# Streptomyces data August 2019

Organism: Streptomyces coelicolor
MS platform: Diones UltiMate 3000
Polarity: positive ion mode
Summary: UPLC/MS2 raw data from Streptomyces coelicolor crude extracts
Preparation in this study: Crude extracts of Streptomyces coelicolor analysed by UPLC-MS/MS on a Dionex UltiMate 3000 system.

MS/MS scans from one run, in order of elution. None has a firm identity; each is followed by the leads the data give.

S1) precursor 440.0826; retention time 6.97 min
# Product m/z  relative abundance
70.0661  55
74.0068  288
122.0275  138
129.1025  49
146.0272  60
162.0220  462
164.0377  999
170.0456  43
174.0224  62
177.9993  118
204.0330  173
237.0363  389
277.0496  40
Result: Fragments with one fitting formula: 70.0661 C4H8N+. No formula scored well. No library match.

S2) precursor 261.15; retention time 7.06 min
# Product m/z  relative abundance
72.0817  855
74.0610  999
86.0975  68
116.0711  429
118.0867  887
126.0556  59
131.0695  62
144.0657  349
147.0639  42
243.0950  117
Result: Fragments with one fitting formula: 86.0975 C5H12N+, 74.0610 C3H8NO+, 72.0817 C4H10N+. No formula scored well. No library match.

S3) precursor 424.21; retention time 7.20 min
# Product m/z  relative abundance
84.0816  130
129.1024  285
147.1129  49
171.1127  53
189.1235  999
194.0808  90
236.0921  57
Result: Fragments with one fitting formula: 84.0816 C5H10N+. No formula scored well. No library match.

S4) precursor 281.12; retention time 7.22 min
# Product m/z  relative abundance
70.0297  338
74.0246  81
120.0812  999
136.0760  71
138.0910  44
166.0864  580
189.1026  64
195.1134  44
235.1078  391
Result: Fragments with one fitting formula: 74.0246 C2H4NO2+, 70.0297 C3H4NO+. No formula scored well. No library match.

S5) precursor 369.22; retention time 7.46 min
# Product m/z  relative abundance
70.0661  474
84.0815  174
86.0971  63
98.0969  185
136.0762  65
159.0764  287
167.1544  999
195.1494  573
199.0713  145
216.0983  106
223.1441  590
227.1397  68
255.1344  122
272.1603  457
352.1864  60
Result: Fragments with one fitting formula: 98.0969 C6H12N+, 86.0971 C5H12N+, 84.0815 C5H10N+, 70.0661 C4H8N+. Commonly read as 84.0815 (lysine or pipecolate immonium), 70.0661 (proline immonium), though other structures fit. No formula scored well. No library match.

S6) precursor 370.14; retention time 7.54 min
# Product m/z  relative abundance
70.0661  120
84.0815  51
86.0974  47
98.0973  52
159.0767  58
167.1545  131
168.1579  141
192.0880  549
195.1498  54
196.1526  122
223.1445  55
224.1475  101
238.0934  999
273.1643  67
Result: Fragments with one fitting formula: 98.0973 C6H12N+, 84.0815 C5H10N+, 70.0661 C4H8N+. No formula scored well. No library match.

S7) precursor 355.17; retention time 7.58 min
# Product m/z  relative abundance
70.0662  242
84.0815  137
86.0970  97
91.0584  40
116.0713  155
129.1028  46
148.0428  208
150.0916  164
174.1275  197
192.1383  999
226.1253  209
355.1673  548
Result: Fragments with one fitting formula: 116.0713 C5H10NO2+, 86.0970 C5H12N+, 84.0815 C5H10N+, 70.0662 C4H8N+. Commonly read as 70.0662 (proline immonium), though other structures fit. No formula scored well. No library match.

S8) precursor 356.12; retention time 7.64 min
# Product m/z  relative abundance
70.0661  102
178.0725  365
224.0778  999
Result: Fragments with one fitting formula: 70.0661 C4H8N+. No formula scored well. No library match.

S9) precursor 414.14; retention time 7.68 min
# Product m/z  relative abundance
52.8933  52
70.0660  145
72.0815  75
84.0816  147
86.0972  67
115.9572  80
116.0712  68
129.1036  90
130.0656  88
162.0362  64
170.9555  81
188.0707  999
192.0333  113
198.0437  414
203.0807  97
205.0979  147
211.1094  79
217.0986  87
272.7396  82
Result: Fragments with one fitting formula: 130.0656 C9H8N+, 116.0712 C5H10NO2+, 86.0972 C5H12N+, 84.0816 C5H10N+, 72.0815 C4H10N+, 70.0660 C4H8N+. No formula scored well. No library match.

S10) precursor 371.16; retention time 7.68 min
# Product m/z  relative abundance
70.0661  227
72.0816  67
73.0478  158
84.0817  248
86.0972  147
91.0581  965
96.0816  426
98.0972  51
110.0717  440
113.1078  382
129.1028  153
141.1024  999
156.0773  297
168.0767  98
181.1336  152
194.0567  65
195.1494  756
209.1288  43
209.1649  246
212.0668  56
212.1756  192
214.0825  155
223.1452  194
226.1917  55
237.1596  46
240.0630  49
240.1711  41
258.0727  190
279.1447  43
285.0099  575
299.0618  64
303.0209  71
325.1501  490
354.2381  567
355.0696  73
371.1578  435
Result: Fragments with one fitting formula: 113.1078 C6H13N2+, 98.0972 C6H12N+, 96.0816 C6H10N+, 86.0972 C5H12N+, 84.0817 C5H10N+, 72.0816 C4H10N+, 70.0661 C4H8N+. Commonly read as 84.0817 (lysine or pipecolate immonium), 70.0661 (proline immonium), though other structures fit. No formula scored well. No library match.

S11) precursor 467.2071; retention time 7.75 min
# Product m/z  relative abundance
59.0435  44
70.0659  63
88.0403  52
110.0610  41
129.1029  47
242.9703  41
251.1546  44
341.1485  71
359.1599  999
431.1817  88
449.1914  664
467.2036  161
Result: Fragments with one fitting formula: 88.0403 C3H6NO2+, 70.0659 C4H8N+. No formula scored well. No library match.

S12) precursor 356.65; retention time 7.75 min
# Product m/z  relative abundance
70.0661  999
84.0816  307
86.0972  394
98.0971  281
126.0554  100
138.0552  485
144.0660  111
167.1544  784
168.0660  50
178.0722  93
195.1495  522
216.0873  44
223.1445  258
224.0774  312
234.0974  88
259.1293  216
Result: Fragments with one fitting formula: 98.0971 C6H12N+, 86.0972 C5H12N+, 84.0816 C5H10N+, 70.0661 C4H8N+. Commonly read as 86.0972 (leucine or isoleucine immonium), 84.0816 (lysine or pipecolate immonium), 70.0661 (proline immonium), though other structures fit. No formula scored well. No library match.

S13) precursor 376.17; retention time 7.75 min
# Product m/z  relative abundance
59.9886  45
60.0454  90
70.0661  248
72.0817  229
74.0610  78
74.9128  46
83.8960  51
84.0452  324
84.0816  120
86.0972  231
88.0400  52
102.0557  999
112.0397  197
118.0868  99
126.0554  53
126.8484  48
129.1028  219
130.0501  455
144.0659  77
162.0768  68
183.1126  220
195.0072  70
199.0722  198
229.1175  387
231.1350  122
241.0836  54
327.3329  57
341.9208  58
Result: Fragments with one fitting formula: 118.0868 C5H12NO2+, 112.0397 C5H6NO2+, 102.0557 C4H8NO2+, 88.0400 C3H6NO2+, 86.0972 C5H12N+, 84.0816 C5H10N+, 84.0452 C4H6NO+, 74.0610 C3H8NO+, 72.0817 C4H10N+, 70.0661 C4H8N+, 60.0454 C2H6NO+. Commonly read as 86.0972 (leucine or isoleucine immonium), 84.0452 (glutamate or glutamine fragment), 70.0661 (proline immonium), though other structures fit. No formula scored well. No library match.

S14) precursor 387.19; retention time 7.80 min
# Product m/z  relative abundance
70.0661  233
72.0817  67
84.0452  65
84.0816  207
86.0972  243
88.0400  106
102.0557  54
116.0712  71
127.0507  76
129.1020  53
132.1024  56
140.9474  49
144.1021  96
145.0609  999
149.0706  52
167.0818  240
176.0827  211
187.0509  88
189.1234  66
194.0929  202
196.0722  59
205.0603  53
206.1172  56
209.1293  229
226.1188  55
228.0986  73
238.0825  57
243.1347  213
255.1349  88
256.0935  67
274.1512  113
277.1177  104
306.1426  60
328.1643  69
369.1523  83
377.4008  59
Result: Fragments with one fitting formula: 116.0712 C5H10NO2+, 102.0557 C4H8NO2+, 88.0400 C3H6NO2+, 86.0972 C5H12N+, 84.0816 C5H10N+, 84.0452 C4H6NO+, 72.0817 C4H10N+, 70.0661 C4H8N+. Commonly read as 86.0972 (leucine or isoleucine immonium), 84.0816 (lysine or pipecolate immonium), 70.0661 (proline immonium), though other structures fit. No formula scored well. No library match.

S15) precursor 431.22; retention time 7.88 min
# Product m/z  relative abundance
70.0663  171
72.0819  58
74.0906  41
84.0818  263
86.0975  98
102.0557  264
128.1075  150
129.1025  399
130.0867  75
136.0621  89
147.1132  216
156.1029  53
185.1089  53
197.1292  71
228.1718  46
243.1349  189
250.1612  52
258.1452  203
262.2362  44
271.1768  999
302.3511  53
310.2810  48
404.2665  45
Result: Fragments with one fitting formula: 102.0557 C4H8NO2+, 86.0975 C5H12N+, 84.0818 C5H10N+, 72.0819 C4H10N+, 70.0663 C4H8N+. Commonly read as 84.0818 (lysine or pipecolate immonium), 70.0663 (proline immonium), though other structures fit. No formula scored well. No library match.

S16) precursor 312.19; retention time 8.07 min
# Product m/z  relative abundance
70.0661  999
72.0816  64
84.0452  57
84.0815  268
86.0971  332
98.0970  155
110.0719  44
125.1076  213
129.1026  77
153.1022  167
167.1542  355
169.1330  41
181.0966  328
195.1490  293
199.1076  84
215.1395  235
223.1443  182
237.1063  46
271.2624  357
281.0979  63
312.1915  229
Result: Fragments with one fitting formula: 98.0970 C6H12N+, 86.0971 C5H12N+, 84.0815 C5H10N+, 84.0452 C4H6NO+, 72.0816 C4H10N+, 70.0661 C4H8N+. Commonly read as 86.0971 (leucine or isoleucine immonium), 84.0815 (lysine or pipecolate immonium), 70.0661 (proline immonium), though other structures fit. No formula scored well. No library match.
